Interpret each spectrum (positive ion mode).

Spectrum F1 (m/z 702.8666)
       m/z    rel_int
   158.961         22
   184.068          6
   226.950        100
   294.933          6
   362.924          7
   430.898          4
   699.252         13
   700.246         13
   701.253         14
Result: Reads as salt cluster ion (C10O10F15Na6+). Estimated probability 0.64. RT = 9.9 min

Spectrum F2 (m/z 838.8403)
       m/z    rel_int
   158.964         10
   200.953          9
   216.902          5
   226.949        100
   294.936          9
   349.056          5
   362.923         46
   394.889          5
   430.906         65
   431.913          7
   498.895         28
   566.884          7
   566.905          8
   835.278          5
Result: Reads as salt cluster ion (C12H12O24Na13+). Estimated probability 0.71. RT = 10.0 min

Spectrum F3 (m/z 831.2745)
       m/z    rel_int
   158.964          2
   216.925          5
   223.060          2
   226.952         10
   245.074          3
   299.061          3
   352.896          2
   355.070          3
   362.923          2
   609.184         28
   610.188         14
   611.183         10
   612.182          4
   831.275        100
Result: Reads as siloxane background ion. This scan alone may not settle the call. Estimated probability 0.93. RT = 10.0 min

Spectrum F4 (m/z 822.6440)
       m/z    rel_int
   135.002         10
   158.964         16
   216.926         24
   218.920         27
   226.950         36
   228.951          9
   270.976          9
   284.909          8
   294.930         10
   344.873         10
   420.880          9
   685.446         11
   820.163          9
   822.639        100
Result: Best ion formula, uncertain: C46H89NNaO9+. This ion alone may not settle the call. RT = 10.1 min

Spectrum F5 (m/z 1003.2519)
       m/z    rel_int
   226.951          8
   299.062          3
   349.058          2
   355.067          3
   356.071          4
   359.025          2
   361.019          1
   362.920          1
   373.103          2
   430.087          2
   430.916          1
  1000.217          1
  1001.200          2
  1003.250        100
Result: Reads as siloxane background ion. This scan alone may not settle the call. Estimated probability 0.93. RT = 10.2 min

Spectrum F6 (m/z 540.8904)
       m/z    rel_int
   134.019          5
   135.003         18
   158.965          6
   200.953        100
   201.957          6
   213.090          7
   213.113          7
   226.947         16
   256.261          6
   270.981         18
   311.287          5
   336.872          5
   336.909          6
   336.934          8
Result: Reads as inorganic or metal-containing ion. Estimated probability 0.80. RT = 10.3 min

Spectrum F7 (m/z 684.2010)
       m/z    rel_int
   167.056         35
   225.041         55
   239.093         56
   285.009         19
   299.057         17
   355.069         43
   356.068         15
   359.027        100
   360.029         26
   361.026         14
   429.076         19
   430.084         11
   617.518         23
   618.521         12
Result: Reads as siloxane background ion. Estimated probability 0.95. RT = 10.3 min

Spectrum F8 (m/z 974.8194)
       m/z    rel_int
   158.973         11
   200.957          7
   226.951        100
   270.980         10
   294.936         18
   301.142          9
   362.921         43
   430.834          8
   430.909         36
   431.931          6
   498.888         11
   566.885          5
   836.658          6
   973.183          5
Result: Best ion formula, uncertain: C63H108NO6+. This scan alone may not settle the call. Much of the strong signal is not assigned to this ion. RT = 10.4 min

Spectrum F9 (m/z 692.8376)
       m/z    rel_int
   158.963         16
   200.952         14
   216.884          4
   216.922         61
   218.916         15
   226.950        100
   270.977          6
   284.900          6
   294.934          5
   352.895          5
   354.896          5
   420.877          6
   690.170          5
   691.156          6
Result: Reads as inorganic or metal-containing ion. Estimated probability 0.80. RT = 10.4 min

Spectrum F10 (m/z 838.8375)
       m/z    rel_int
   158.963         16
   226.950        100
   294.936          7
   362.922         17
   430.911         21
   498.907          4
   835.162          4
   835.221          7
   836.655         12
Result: Reads as salt cluster ion (C12H8O20F6Na11+). Estimated probability 0.89. RT = 10.5 min

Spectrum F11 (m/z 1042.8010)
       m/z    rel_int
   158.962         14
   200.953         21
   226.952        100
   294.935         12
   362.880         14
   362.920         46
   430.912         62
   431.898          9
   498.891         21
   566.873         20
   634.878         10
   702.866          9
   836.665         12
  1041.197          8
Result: Best ion formula, uncertain: C64H109NNaO8+. This ion alone may not settle the call. Much of the strong signal is not assigned to this ion. RT = 10.5 min

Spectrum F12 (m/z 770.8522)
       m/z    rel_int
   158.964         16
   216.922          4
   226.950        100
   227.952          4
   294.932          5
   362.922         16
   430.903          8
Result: Reads as salt cluster ion (C11H7O18F6Na10+). This scan alone may not settle the call. Estimated probability 0.87. RT = 10.6 min

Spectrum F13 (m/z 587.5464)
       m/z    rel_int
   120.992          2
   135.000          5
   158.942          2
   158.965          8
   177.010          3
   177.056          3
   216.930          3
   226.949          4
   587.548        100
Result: Reads as inorganic or metal-containing ion. This scan alone may not settle the call. Estimated probability 0.78. RT = 10.6 min

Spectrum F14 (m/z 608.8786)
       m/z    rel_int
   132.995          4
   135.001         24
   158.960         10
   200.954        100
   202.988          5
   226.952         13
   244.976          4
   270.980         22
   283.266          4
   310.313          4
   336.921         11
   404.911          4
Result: Reads as inorganic or metal-containing ion. Estimated probability 0.80. RT = 10.7 min

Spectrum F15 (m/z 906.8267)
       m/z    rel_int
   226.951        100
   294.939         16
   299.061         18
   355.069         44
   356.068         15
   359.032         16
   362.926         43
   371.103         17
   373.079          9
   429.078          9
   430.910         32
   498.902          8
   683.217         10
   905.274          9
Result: Reads as salt cluster ion (C13H13O26Na14+). This scan alone may not settle the call. Estimated probability 0.85. RT = 10.7 min

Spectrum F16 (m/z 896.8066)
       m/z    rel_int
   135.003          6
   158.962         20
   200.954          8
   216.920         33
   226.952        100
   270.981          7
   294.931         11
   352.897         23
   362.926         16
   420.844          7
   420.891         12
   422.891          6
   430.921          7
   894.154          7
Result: Reads as salt cluster ion (C11H13N2O26Na10K2+). Estimated probability 0.59. RT = 10.8 min

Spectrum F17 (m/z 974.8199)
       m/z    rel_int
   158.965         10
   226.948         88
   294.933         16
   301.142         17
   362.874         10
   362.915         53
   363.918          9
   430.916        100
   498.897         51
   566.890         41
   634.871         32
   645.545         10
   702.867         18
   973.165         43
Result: Best ion formula, uncertain: C63H108NO6+. This scan alone may not settle the call. Much of the strong signal is not assigned to this ion. RT = 11.0 min

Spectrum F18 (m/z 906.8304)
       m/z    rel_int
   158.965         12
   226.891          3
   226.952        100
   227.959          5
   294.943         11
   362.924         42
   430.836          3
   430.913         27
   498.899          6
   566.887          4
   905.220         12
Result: Reads as salt cluster ion (C13H9O22F6Na12+). This scan alone may not settle the call. Estimated probability 0.54. RT = 11.1 min

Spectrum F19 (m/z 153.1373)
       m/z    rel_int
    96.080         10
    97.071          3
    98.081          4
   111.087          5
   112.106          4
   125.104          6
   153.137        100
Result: Composition C9H17N2+; not identified further. This scan alone may not settle the call. RT = 11.3 min

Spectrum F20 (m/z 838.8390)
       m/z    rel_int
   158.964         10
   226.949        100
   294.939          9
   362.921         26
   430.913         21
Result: Reads as salt cluster ion (C12H8O20F6Na11+). Estimated probability 0.89. RT = 11.3 min

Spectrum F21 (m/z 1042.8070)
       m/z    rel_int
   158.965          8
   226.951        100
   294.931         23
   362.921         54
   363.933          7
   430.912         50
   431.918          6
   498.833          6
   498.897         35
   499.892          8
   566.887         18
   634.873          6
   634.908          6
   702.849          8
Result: Reads as salt cluster ion (C15H11O26F6Na14+). Estimated probability 0.94. RT = 11.4 min

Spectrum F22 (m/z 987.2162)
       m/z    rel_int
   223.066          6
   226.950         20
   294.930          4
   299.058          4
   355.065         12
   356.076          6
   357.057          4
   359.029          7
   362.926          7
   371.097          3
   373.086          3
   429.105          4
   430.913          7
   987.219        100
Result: Reads as siloxane background ion. This scan alone may not settle the call. Estimated probability 0.93. RT = 11.6 min

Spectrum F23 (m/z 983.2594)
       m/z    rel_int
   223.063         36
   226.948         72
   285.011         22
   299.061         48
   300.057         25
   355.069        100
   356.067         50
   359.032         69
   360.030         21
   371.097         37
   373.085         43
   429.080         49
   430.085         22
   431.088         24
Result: Reads as siloxane background ion. Estimated probability 0.95. RT = 11.6 min

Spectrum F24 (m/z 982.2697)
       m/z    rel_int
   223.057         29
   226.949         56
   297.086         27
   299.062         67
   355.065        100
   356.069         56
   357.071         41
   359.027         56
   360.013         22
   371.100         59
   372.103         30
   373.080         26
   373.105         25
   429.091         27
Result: Reads as siloxane background ion. This scan alone may not settle the call. Estimated probability 0.93. RT = 11.6 min

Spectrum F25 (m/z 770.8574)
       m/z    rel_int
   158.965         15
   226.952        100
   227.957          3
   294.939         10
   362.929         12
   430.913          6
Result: Reads as salt cluster ion (C11H7O18F6Na10+). Estimated probability 0.90. RT = 11.6 min

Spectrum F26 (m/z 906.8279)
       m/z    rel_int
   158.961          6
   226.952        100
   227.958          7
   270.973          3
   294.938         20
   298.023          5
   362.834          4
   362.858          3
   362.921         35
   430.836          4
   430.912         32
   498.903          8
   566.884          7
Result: Reads as salt cluster ion (C13H13O26Na14+). This scan alone may not settle the call. Estimated probability 0.81. RT = 11.8 min

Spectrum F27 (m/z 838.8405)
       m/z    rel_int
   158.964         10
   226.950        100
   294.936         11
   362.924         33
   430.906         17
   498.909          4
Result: Reads as salt cluster ion (C12H8O20F6Na11+). Estimated probability 0.89. RT = 11.9 min

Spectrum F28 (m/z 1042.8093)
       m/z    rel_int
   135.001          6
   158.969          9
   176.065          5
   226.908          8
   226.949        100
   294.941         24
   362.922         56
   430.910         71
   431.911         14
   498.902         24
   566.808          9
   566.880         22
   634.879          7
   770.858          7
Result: Reads as salt cluster ion (C15H13O28F3Na15+). Estimated probability 0.95. RT = 11.9 min

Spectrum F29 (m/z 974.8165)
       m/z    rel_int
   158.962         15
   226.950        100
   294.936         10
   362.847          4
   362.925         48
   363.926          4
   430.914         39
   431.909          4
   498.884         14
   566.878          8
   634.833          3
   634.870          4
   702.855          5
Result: Reads as salt cluster ion (C14H14O28Na15+). Estimated probability 0.65. RT = 12.0 min

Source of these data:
Source given for the study: animalia
MS platform: maXis
Preparation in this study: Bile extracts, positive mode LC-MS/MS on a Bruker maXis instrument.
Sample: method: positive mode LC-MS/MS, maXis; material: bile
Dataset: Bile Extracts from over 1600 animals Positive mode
Keywords: Bile Acids, Animals, Bile Salts
